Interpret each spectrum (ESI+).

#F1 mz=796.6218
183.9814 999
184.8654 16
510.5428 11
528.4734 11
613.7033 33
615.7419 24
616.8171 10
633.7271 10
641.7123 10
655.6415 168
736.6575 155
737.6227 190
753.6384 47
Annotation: Best ion formula, uncertain: C46H87NO7P+. Much of the strong signal is not assigned to this ion. Elutes at 3762 s.

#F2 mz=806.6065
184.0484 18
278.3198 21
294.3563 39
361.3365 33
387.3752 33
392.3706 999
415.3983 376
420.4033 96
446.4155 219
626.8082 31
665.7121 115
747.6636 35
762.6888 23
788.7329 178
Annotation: Best ion formula, uncertain: C47H85NO7P+. Much of the strong signal is not assigned to this ion. Elutes at 3740 s.

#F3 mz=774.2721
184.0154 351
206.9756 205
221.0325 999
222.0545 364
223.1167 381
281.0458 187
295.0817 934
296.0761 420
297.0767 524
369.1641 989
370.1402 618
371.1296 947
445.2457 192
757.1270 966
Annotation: Reads as siloxane background ion. This scan alone may not settle the call. Elutes at 3928 s.

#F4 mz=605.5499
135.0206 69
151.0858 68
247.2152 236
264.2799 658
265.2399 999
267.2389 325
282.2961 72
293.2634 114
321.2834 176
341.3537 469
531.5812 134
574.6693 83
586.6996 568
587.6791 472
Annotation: Ion formula C39H73O4+; adduct and structure open. This scan alone may not settle the call. Elutes at 3830 s.

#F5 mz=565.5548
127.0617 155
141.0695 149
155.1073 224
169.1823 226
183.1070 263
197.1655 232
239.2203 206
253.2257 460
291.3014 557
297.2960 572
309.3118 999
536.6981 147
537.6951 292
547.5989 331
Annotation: Best ion formula, uncertain: C37H73O3+. Another ion of the same compound would help confirm this. Much of the strong signal is not assigned to this ion. Elutes at 3935 s.

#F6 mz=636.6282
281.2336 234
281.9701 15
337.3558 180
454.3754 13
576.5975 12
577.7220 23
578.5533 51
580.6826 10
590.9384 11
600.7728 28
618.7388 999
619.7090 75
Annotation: Best ion formula, uncertain: C41H82NO3+. This scan alone may not settle the call. Much of the strong signal is not assigned to this ion. Elutes at 3906 s.

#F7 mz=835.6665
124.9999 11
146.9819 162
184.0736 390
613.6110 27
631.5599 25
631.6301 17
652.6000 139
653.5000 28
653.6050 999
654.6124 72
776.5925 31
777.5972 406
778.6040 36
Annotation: Ion formula C47H93N2NaO6P+; adduct and structure open. Elutes at 3859 s.

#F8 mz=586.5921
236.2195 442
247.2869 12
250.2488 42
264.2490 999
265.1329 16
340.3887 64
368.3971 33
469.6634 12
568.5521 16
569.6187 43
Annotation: Best ion formula, uncertain: C40H76NO+. This scan alone may not settle the call. Much of the strong signal is not assigned to this ion. Elutes at 3856 s.

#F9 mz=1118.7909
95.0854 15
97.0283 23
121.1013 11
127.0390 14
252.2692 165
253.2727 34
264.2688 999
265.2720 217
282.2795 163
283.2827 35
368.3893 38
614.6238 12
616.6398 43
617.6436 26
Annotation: Tentatively CCCCCCCCCCCCCC=CC(O)C(COC1OC(CO)C(OC2OC(CO)C(OC3OC(CO)C(O)C(O)C3O)C(O)C2O)C(O)C1O)NC(=O)CCCCCCCCCCCCCCCCCCCCCCC or a related isomer (C60H113NO18, [M+H-H2O]+). Class: Sphingolipids. Elutes at 3717 s.
Possible structures for C60H113NO18 [M+H-H2O]+ (probability): CCCCCCCCCCCCCC=CC(O)C(COC1OC(CO)C(OC2OC(CO)C(OC3OC(CO)C(O)C(O)C3O)C(O)C2O)C(O)C1O)NC(=O)CCCCCCCCCCCCCCCCCCCCCCC: 25% | CCCCCCCCCCCCCC=CC(O)C(COC1OC(CO)C(O)C(OC2OC(CO)C(O)C(O)C2O)C1OC1OC(CO)C(O)C(O)C1O)NC(=O)CCCCCCCCCCCCCCCCCCCCCCC: 7% | CCCCCCCCCCCCCC=CC(O)C(COC1OC(COC2OC(CO)C(OC3OC(CO)C(O)C(O)C3O)C(O)C2O)C(O)C(O)C1O)NC(=O)CCCCCCCCCCCCCCCCCCCCCCC: 6% | iGb3Cer d18:1/24:0, CCCCCCCCCCCCCC=CC(O)C(COC1OC(CO)C(OC2OC(CO)C(O)C(OC3OC(CO)C(O)C(O)C3O)C2O)C(O)C1O)NC(=O)CCCCCCCCCCCCCCCCCCCCCCC: 6% | other: 56%

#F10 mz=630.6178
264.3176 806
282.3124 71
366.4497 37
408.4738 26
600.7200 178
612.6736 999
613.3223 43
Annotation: Ion formula C42H80NO2+; adduct and structure open. This scan alone may not settle the call. Much of the strong signal is not assigned to this ion. Elutes at 3840 s.

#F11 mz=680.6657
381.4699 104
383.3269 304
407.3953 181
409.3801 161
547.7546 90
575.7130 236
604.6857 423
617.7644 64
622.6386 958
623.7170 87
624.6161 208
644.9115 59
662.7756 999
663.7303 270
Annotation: Reads as inorganic or metal-containing ion. Elutes at 3852 s.

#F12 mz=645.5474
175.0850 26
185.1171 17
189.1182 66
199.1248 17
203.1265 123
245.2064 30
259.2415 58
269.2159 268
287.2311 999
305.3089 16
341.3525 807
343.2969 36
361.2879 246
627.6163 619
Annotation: Ion formula C41H73O5+; adduct and structure open. This scan alone may not settle the call. Much of the strong signal is not assigned to this ion. Elutes at 3725 s.

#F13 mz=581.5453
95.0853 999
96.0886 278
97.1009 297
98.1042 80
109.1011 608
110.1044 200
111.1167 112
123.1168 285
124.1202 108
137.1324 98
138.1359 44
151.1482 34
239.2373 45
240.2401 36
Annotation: Low-mass fragments fit 109.1011 C8H13+, 97.1009 C7H13+, 95.0853 C7H11+. Formula: undetermined. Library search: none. Elutes at 3828 s.

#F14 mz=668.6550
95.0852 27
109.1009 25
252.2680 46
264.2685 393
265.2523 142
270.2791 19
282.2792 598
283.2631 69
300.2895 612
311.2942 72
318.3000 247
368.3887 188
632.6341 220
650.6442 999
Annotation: Losses from the precursor: H2O to 650.6442, 2 H2O to 632.6341. Probably Cer 42:0;O3, C42H85NO4, as [M+H]+. Elutes at 3900 s.

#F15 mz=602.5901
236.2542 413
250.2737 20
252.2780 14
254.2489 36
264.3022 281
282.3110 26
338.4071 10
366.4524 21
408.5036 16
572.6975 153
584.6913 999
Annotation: Ion formula C40H76NO2+; adduct and structure open. This scan alone may not settle the call. Much of the strong signal is not assigned to this ion. Elutes at 3727 s.

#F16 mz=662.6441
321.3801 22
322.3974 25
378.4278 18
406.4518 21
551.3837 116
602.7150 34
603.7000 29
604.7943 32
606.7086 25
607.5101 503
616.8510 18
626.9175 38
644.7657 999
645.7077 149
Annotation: Reads as inorganic or metal-containing ion. Elutes at 3904 s.

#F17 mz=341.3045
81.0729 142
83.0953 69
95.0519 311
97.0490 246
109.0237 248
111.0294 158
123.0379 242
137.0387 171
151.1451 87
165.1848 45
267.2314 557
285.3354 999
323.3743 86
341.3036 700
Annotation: Ion formula C21H41O3+; adduct and structure open. This scan alone may not settle the call. Much of the strong signal is not assigned to this ion. Elutes at 3837 s.

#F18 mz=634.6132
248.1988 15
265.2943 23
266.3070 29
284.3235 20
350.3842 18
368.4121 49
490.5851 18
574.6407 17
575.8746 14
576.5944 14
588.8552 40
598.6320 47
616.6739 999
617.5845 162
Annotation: Ion formula C41H80NO3+; adduct and structure open. This scan alone may not settle the call. Elutes at 3791 s.

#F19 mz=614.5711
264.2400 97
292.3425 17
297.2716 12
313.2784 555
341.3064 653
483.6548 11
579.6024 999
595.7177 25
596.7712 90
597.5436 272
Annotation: Losses from the precursor: NH3 to 597.5436. Ion formula C37H76NO5+; adduct and structure open. Elutes at 3814 s.

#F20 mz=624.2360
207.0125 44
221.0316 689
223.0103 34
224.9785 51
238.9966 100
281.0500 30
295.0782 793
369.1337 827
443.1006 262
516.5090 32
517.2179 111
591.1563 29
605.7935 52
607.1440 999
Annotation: Reads as siloxane background ion. This scan alone may not settle the call. Elutes at 3721 s.

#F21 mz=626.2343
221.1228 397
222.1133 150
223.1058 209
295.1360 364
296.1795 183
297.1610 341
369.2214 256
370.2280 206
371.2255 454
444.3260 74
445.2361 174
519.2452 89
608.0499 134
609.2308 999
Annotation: Reads as siloxane background ion. This scan alone may not settle the call. Elutes at 3721 s.

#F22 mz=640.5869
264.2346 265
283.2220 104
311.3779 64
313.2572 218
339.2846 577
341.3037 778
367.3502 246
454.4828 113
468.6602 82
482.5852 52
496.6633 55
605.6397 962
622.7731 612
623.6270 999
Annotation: Ion formula C39H78NO5+; adduct and structure open. Much of the strong signal is not assigned to this ion. Elutes at 3827 s.

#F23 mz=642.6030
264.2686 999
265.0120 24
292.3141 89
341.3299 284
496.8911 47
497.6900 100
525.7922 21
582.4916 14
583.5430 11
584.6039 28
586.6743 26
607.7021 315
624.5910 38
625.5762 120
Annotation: Losses from the precursor: NH3 to 625.5762. Probably Cer 39:0;O4, C39H79NO5, as [M+H]+. Elutes at 3929 s.

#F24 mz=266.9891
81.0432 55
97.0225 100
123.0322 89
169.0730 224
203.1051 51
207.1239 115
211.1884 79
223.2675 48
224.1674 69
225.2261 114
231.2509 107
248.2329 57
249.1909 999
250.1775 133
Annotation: Reads as inorganic or metal-containing ion. This scan alone may not settle the call. Elutes at 3894 s.

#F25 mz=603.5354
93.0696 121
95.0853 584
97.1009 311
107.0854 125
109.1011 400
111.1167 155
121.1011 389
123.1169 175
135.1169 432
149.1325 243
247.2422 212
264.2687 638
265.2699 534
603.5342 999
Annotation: Best ion formula, uncertain: C39H71O4+. This scan alone may not settle the call. Elutes at 3716 s.

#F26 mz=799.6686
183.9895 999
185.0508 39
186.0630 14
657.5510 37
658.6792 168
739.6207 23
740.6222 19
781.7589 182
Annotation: Ion formula C46H92N2O6P+; adduct and structure open. This scan alone may not settle the call. Elutes at 3736 s.

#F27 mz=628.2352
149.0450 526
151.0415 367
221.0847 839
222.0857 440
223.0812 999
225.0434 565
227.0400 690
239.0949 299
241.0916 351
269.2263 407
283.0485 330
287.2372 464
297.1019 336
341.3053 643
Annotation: Formula: undetermined. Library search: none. Elutes at 3725 s.

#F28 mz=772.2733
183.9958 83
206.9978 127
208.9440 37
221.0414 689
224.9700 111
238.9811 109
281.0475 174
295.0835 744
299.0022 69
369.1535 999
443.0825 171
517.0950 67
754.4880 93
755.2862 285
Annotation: Reads as siloxane background ion. This scan alone may not settle the call. Elutes at 3928 s.

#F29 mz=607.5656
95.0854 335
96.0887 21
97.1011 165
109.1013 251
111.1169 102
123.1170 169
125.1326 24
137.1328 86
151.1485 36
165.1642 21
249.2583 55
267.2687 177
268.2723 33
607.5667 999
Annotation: Ion formula C39H75O4+; adduct and structure open. Class: Glycerolipids. Elutes at 3925 s.

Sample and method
Source: Homo sapiens
MS platform: LTQ Orbitrap Velos
Treatment: icMERS-CoV infection
Method: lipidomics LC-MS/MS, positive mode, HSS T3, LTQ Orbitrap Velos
Time: 12 h
Material: primary lung fibroblasts
Dataset: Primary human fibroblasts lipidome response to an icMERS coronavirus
